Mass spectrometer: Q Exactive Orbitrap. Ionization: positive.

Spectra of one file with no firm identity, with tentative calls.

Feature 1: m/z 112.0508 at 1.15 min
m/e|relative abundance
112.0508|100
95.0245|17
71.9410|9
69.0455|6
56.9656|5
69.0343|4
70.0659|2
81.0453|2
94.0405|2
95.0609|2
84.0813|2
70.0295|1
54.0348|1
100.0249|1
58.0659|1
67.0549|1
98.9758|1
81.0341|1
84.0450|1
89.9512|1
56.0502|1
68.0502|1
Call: Ion C4H6N3O+, likely [M+H]+ of C4H5N3O; structure open.

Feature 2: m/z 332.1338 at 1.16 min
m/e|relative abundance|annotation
108.0810|100|C7H10N+
152.0705|77|C8H10NO2+
332.1338|54|C14H22NO8+ precursor
314.1232|31|C14H20NO7+ loss of H2O
136.0757|15|C8H10NO+
170.0810|12|C8H12NO3+
124.0758|12|C7H10NO+
134.0601|9|C8H8NO+
85.0290|8|C4H5O2+
69.0343|5|C4H5O+
106.0655|5|C7H8N+
97.0288|4|
123.0682|3|
Call: [M+H]+ of C14H21NO8; a weak lead is Pyridoxine + O-Hex, Cc1ncc(COC2OC(CO)C(O)C(O)C2O)c(CO)c1O or something close to it.
Possible structures for C14H21NO8 [M+H]+ (probability): Pyridoxine + O-Hex, Cc1ncc(COC2OC(CO)C(O)C(O)C2O)c(CO)c1O 0.24 | Cc1ncc(COCC2OC(O)C(O)C(O)C2O)c(CO)c1O 0.06 | Cc1ncc(COC2(CO)OC(CO)C(O)C2O)c(CO)c1O 0.04 | not listed 0.66
